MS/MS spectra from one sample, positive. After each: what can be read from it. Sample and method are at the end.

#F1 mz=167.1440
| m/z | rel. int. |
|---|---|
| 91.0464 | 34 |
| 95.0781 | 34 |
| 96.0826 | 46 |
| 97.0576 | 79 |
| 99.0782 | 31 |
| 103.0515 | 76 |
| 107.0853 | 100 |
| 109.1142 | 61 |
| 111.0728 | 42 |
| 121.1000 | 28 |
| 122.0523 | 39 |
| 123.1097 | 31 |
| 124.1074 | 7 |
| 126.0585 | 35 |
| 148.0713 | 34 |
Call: Tentative composition C11H19O+. This ion alone may not settle the call. Much of the strong signal is not assigned to this ion. RT 13.0 min.

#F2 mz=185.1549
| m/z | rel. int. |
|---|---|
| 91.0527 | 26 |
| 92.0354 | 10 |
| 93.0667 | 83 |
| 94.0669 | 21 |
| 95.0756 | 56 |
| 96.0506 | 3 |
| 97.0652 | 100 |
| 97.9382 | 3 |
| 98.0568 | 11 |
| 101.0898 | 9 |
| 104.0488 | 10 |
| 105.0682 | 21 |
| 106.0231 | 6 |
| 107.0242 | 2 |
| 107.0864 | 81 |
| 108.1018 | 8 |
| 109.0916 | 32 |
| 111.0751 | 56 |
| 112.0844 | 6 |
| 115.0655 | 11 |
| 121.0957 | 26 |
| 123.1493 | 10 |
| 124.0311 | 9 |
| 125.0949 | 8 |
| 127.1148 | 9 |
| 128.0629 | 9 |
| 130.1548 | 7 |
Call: Likely formula C11H20O2 ([M+H]+, ion C11H21O2+). Much of the strong signal is not assigned to this ion. RT 13.0 min.

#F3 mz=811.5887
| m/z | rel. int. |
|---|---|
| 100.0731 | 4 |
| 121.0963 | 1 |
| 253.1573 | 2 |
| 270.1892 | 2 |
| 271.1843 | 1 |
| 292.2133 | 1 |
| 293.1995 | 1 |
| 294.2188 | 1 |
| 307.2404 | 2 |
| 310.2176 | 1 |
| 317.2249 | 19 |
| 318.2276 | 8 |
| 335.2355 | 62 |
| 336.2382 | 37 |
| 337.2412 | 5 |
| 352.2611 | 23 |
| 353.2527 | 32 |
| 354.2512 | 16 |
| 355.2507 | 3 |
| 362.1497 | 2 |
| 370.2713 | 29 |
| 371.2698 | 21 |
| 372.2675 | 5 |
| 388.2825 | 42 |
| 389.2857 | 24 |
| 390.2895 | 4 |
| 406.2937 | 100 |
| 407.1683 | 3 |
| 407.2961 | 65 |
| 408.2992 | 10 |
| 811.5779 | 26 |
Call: Tentative composition C48H79N2O8+. Estimated probability 0.76. RT 13.1 min.
Peaks: 811.5779 precursor; 406.2937 C24H40NO4+; 388.2825 C24H38NO3+; 372.2675 C27H34N+; 370.2713 C24H36NO2+; 353.2527 C17H37O7+; 352.2611 C24H34NO+; 336.2382 C16H34NO6+; 335.2355 C24H31O+; 317.2249 C24H29+
Chance of each structure for C24H39NO4 [2M+H]+: 0.15 CC(CCC(N)=O)C1CCC2C3C(=O)CC4CC(O)CCC4(C)C3CC(O)C12C (in silico); 0.85 none of these

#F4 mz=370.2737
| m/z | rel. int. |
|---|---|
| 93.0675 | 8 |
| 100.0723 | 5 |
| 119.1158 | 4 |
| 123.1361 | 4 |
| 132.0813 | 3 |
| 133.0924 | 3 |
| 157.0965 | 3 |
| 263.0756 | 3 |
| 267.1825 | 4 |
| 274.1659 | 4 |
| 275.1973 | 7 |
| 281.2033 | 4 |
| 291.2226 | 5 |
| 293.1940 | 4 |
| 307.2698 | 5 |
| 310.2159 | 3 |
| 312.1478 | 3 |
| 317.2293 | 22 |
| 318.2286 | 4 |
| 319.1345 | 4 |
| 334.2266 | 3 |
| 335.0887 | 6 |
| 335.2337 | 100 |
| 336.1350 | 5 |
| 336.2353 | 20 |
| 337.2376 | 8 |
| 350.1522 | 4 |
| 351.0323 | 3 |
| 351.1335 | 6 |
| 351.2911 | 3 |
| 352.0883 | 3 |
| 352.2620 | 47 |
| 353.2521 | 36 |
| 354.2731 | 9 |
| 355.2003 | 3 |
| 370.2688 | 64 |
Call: Tentative composition C24H36NO2+. Estimated probability 0.88. RT 13.1 min.
Peaks: 370.2688 precursor; 352.2620 C24H34NO+ loss of H2O; 335.2337 C24H31O+ loss of H2O + NH3; 275.1973 C18H27O2+ loss of C6H9N

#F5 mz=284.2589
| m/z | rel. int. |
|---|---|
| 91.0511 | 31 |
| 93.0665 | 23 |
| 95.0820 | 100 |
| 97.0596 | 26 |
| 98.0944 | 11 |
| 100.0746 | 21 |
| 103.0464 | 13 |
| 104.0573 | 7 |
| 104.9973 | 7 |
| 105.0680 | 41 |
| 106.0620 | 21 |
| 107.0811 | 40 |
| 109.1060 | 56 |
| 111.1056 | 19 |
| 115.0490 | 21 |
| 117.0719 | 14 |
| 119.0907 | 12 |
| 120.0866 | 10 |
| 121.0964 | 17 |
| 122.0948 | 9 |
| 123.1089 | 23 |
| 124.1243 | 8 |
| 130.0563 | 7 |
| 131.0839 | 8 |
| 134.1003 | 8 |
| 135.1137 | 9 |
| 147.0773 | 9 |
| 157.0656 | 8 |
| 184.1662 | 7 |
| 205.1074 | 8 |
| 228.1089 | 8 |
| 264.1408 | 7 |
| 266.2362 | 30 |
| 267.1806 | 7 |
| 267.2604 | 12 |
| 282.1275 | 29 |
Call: Tentative composition C17H34NO2+. Much of the strong signal is not assigned to this ion. RT 13.2 min.

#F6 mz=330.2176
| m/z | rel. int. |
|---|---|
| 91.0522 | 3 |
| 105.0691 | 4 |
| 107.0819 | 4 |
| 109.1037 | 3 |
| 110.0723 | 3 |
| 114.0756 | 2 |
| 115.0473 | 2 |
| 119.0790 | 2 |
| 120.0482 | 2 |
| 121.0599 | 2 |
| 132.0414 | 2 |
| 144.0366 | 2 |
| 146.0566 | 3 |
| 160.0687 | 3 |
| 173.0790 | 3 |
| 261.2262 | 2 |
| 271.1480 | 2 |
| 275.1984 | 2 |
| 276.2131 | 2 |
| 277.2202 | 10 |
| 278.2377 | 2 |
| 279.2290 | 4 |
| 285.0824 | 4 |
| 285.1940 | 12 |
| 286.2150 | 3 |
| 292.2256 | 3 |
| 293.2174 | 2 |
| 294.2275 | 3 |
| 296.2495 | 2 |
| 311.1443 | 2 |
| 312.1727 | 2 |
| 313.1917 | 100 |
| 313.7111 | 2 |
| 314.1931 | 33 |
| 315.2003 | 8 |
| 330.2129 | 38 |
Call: Tentative composition C19H28N3O2+. Estimated probability 0.54. RT 13.2 min.
Peaks: 330.2129 precursor; 313.1917 C19H25N2O2+ loss of NH3; 285.1940 C18H25N2O+ loss of CH3NO; 107.0819 C3H11N2O2+

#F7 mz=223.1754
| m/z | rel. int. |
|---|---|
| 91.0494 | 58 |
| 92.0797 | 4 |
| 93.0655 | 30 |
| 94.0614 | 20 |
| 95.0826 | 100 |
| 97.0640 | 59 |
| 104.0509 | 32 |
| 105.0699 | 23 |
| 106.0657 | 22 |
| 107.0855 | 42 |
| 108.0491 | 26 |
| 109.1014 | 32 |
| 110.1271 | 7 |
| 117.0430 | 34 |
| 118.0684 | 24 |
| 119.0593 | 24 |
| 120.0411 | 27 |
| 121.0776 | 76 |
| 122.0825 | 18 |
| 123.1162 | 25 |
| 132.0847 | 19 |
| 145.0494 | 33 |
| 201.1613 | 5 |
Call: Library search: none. Formula: undetermined. RT 13.3 min.

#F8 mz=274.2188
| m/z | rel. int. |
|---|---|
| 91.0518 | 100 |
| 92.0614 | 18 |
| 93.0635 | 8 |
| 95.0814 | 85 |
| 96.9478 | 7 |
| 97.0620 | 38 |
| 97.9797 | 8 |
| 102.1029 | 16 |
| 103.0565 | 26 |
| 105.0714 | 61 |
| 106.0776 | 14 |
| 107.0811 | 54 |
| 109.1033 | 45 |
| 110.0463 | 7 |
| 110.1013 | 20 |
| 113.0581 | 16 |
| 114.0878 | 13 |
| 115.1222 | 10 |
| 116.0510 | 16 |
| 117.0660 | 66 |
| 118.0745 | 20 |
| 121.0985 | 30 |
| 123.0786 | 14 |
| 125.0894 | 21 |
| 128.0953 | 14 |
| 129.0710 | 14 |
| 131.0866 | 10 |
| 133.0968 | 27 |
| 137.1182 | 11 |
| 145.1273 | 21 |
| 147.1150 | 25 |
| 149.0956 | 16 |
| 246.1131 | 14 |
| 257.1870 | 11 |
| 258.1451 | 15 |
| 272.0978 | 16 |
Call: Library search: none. Formula: undetermined. RT 13.4 min.

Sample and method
Species: Bacteria (unidentified marine isolate)
Acquired on: micrOTOF-Q II
Method: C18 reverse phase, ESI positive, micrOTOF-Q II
Extract: ethyl acetate
Material: bacterial culture extract
Medium: A1 liquid medium
Insecticidal activity class: B
Data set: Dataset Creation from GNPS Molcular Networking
Keywords: Marine, Bacteria
